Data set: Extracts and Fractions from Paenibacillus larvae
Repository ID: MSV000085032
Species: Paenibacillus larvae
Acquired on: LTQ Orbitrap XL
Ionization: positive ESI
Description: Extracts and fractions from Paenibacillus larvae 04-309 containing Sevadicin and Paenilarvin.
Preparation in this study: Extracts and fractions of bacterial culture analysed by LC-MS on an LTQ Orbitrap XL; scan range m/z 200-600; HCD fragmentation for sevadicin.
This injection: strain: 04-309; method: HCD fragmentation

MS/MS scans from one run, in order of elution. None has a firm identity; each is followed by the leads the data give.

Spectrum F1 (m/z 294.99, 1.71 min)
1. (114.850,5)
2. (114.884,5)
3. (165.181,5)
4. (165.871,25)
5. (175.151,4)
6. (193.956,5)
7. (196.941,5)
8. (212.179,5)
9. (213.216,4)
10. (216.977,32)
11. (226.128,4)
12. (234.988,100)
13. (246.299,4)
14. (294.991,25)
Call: Likely inorganic or metal-containing ion.

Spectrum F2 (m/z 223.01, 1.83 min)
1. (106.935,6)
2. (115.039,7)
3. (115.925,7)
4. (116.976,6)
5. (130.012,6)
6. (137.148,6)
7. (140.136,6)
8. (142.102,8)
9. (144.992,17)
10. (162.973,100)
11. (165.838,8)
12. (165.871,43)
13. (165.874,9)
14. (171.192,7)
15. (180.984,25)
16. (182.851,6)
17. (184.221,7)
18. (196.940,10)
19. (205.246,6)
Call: Likely inorganic or metal-containing ion.

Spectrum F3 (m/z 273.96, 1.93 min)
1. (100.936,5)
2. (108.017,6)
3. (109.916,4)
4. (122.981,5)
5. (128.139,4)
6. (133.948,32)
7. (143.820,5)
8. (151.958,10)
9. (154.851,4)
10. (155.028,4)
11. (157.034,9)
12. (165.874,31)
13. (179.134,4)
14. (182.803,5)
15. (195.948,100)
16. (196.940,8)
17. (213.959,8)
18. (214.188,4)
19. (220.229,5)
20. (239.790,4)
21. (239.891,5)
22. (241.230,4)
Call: Likely inorganic or metal-containing ion.

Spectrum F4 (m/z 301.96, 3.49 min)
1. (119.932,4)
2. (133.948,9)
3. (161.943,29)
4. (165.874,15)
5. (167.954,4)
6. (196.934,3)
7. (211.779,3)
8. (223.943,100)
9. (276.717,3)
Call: Likely inorganic or metal-containing ion.

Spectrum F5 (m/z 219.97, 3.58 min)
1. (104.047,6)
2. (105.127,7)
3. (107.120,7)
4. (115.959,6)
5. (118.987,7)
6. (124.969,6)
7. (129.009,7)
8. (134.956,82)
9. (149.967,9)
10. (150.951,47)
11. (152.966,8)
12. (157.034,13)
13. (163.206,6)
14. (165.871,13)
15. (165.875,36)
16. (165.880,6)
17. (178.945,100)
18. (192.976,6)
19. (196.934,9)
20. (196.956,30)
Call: Likely inorganic or metal-containing ion.

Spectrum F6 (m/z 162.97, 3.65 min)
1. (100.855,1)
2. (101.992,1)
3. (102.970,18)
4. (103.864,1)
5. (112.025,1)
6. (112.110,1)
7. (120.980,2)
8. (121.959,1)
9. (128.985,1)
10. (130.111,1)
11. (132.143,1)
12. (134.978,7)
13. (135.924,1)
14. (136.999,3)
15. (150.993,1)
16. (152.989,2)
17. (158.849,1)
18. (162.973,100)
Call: Likely inorganic or metal-containing ion.

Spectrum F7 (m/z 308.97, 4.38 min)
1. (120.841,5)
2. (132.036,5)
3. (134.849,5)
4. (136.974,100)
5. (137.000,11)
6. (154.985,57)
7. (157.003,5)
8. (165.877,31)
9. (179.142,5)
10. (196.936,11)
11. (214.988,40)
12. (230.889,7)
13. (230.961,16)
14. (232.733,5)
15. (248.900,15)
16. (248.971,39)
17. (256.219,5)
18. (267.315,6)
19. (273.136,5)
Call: Likely inorganic or metal-containing ion.

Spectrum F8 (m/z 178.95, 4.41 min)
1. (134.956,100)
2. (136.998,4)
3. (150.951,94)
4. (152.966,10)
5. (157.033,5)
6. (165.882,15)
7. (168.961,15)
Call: Likely inorganic or metal-containing ion.

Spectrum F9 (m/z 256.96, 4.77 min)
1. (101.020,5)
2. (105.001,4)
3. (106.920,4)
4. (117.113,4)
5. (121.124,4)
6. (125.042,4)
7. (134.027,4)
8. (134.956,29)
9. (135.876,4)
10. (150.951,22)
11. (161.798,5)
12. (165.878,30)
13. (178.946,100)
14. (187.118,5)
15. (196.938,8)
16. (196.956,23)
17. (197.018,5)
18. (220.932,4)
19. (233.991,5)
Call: Likely inorganic or metal-containing ion.

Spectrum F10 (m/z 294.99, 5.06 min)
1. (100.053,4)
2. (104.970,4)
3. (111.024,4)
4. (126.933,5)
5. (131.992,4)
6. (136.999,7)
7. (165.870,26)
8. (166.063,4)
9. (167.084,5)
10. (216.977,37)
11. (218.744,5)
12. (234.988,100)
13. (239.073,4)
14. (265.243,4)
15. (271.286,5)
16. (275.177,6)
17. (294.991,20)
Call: Likely inorganic or metal-containing ion.

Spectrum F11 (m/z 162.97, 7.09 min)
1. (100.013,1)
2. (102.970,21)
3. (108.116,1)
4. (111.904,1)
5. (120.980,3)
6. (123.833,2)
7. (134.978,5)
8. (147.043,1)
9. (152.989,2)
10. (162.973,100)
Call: Likely inorganic or metal-containing ion.

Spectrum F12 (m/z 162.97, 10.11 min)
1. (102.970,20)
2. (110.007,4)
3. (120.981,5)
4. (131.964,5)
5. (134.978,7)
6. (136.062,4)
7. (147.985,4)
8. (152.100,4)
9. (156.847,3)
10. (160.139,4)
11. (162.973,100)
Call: Likely inorganic or metal-containing ion.

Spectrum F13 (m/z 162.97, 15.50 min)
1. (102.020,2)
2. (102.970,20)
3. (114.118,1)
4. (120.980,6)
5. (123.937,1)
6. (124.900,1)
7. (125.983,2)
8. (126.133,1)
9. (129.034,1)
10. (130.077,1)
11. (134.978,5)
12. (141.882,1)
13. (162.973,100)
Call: Likely inorganic or metal-containing ion.

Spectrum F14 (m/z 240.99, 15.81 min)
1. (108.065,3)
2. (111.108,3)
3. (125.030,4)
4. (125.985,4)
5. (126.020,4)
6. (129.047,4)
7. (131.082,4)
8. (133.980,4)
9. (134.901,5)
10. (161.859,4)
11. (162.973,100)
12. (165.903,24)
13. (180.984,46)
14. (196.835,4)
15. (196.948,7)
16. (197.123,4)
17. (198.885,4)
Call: Likely inorganic or metal-containing ion.

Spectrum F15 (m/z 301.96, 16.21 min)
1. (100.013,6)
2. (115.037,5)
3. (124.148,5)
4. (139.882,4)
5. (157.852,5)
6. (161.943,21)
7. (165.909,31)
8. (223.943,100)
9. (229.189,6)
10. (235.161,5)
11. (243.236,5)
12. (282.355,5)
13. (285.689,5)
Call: Likely inorganic or metal-containing ion.
